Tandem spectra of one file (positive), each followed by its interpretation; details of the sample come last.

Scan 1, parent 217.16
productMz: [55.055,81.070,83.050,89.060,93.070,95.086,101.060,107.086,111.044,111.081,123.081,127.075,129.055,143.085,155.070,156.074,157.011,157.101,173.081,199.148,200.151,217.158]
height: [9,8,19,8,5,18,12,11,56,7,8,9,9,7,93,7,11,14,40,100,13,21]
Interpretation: By mass alone: 157.101 C12H13+, 143.085 C11H11+, 107.086 C8H11+, 95.086 C7H11+, 93.070 C7H9+, 83.050 C5H7O+, 81.070 C6H9+, 55.055 C4H7+. RT = 2.1 min

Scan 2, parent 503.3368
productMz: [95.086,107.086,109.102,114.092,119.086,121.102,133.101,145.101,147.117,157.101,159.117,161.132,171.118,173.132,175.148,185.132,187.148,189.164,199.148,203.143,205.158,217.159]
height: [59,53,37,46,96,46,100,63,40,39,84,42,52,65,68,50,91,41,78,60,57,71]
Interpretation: By mass alone: 173.132 C13H17+, 171.118 C13H15+, 157.101 C12H13+, 119.086 C9H11+, 114.092 C6H12NO+, 109.102 C8H13+, 107.086 C8H11+, 95.086 C7H11+. RT = 2.5 min

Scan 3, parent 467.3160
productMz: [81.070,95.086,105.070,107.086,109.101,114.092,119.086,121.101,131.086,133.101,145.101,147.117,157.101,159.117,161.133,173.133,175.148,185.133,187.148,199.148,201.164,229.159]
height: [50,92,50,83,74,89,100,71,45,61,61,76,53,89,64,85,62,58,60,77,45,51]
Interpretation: By mass alone: 173.133 C13H17+, 157.101 C12H13+, 131.086 C10H11+, 119.086 C9H11+, 114.092 C6H12NO+, 109.101 C8H13+, 107.086 C8H11+, 105.070 C8H9+, 95.086 C7H11+, 81.070 C6H9+. RT = 2.5 min

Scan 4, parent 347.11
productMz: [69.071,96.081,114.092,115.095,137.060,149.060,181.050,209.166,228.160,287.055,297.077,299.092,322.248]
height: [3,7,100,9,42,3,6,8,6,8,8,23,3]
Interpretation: By mass alone: 114.092 C6H12NO+, 96.081 C6H10N+. RT = 2.5 min

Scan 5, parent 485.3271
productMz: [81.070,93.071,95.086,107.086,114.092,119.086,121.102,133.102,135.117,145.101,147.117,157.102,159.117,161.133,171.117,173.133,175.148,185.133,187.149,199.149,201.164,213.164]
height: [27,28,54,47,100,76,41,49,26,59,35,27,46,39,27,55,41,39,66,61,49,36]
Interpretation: By mass alone: 173.133 C13H17+, 171.117 C13H15+, 157.102 C12H13+, 119.086 C9H11+, 114.092 C6H12NO+, 107.086 C8H11+, 95.086 C7H11+, 93.071 C7H9+, 81.070 C6H9+. RT = 2.6 min

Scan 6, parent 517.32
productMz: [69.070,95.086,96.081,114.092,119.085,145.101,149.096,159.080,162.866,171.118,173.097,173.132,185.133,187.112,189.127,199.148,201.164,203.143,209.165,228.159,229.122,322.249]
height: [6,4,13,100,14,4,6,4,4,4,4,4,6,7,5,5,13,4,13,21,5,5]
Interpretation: By mass alone: 119.085 C9H11+, 96.081 C6H10N+, 69.070 C5H9+. RT = 2.7 min

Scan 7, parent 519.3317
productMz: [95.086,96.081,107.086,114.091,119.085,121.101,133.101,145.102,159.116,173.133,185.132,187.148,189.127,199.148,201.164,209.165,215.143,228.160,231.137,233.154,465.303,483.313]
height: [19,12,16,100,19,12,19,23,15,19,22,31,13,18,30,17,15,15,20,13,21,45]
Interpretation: By mass alone: 173.133 C13H17+, 119.085 C9H11+, 107.086 C8H11+, 96.081 C6H10N+, 95.086 C7H11+. RT = 2.8 min

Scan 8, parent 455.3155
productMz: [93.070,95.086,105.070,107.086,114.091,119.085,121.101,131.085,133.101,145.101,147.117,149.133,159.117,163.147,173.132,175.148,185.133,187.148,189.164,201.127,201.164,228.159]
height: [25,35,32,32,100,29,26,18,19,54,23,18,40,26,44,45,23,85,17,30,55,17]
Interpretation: By mass alone: 173.132 C13H17+, 149.133 C11H17+, 131.085 C10H11+, 119.085 C9H11+, 107.086 C8H11+, 105.070 C8H9+, 95.086 C7H11+, 93.070 C7H9+. RT = 2.8 min

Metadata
Organism or sample type: Euphorbiaceae
Mass spectrometer: Q-Exactive Plus
Preparation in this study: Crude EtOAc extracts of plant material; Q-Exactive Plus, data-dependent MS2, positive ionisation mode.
Extract: ethyl acetate
Method: Q-Exactive Plus, ddMS2, positive mode
Material: plant crude extract
Setting: New Caledonia
Dataset: New Caledonian Euphorbiaceae part1
Tags: euphorbiaceae, new-caledonia
Repository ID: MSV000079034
